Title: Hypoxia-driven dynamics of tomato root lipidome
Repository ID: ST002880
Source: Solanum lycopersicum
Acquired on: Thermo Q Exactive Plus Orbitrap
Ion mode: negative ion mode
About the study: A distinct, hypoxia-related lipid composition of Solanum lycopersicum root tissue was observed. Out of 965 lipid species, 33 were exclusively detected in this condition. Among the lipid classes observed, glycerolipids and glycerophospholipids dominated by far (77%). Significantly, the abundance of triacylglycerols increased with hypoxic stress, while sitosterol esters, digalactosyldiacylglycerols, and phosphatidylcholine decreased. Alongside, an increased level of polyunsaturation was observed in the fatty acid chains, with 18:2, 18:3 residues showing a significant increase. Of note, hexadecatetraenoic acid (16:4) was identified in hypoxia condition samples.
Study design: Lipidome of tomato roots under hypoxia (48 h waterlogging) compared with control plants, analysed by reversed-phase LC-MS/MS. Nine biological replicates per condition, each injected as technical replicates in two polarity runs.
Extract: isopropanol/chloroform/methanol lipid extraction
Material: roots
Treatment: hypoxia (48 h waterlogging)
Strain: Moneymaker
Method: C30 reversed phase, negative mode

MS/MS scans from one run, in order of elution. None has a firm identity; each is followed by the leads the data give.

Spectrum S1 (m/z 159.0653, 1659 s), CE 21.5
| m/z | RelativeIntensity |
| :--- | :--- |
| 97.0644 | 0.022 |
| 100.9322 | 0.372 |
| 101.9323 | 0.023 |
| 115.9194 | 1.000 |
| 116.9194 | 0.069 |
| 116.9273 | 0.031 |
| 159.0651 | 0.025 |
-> Reads as inorganic or metal-containing ion. The spectrum may be mixed.

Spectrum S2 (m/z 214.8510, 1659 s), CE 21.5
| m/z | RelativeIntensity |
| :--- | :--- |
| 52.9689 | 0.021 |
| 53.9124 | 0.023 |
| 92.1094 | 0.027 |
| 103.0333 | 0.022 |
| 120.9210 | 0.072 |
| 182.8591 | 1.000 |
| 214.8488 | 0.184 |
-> Reads as inorganic or metal-containing ion. The spectrum may be mixed.

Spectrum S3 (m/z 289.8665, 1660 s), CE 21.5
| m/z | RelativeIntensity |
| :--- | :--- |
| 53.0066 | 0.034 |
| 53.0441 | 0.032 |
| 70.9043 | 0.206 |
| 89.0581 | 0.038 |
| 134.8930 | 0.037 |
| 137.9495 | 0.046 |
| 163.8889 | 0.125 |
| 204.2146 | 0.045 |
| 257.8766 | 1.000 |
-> Reads as inorganic or metal-containing ion.

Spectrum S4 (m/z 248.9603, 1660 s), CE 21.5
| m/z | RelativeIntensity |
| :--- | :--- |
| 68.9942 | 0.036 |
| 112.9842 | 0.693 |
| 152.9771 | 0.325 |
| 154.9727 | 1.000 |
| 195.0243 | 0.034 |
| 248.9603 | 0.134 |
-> Reads as inorganic or metal-containing ion.

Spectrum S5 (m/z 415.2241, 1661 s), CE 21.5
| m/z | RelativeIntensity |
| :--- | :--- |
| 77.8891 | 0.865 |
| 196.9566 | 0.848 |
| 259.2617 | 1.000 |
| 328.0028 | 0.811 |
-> Tentative composition C23H31N2O5-. Another ion of the same compound would help confirm this. Some main peaks are unassigned, so the spectrum may be mixed.

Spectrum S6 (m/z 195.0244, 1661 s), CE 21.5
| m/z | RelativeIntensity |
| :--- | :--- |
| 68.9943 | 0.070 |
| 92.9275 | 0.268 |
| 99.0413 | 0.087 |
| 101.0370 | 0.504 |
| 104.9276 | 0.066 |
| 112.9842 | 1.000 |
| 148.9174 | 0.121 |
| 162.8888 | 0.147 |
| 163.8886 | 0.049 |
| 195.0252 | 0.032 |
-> Reads as inorganic or metal-containing ion. The spectrum may be mixed.

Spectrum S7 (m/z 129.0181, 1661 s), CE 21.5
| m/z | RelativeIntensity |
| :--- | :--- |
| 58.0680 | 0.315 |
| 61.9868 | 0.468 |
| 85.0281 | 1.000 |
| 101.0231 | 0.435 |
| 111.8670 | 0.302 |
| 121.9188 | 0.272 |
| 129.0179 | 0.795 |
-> Reads as inorganic or metal-containing ion. A better scan would help confirm this. The spectrum may be mixed.

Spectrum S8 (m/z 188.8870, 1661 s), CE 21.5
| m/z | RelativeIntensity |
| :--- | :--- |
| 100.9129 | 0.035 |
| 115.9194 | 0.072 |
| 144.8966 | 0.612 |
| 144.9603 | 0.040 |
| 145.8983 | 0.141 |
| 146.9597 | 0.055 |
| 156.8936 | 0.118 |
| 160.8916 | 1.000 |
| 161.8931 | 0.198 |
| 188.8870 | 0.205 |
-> Reads as inorganic or metal-containing ion.

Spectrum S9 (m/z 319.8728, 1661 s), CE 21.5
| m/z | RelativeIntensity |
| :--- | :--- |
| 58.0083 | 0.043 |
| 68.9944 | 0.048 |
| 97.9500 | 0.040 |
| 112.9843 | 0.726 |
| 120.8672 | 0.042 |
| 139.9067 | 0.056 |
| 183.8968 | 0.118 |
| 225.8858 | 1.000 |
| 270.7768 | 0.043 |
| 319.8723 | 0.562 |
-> Reads as inorganic or metal-containing ion.

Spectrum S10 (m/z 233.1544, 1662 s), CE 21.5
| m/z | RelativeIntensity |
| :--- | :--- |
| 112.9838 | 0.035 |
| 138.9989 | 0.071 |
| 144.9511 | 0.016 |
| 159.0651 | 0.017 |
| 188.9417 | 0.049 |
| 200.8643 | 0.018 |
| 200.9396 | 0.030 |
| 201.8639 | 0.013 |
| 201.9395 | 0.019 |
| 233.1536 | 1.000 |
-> Reads as inorganic or metal-containing ion. A better scan would help confirm this.

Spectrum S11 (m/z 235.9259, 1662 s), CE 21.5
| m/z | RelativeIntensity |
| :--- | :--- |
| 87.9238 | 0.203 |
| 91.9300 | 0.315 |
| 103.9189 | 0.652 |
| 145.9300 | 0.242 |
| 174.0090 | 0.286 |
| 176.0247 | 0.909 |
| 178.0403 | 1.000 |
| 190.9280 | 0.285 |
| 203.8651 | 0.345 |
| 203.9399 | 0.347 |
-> Reads as inorganic or metal-containing ion.

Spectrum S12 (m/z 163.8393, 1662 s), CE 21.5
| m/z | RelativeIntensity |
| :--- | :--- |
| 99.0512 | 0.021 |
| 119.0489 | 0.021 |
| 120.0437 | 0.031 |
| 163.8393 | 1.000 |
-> Reads as inorganic or metal-containing ion. A better scan would help confirm this.

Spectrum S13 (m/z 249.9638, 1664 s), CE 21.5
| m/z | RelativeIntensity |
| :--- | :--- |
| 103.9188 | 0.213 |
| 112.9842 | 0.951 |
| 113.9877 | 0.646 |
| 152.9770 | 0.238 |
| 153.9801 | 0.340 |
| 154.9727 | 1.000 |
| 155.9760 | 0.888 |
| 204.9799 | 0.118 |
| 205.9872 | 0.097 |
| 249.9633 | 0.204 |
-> Reads as inorganic or metal-containing ion.

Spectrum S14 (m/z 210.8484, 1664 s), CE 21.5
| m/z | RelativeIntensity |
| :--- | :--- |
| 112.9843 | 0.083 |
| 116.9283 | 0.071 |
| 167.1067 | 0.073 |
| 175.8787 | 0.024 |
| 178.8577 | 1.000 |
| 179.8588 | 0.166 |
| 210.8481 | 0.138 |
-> Reads as inorganic or metal-containing ion.

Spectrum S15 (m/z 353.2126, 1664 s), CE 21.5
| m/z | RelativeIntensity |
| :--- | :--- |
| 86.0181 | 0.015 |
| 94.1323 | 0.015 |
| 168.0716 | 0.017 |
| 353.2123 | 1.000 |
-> Tentative composition C23H29O3-. A better scan would help confirm this.
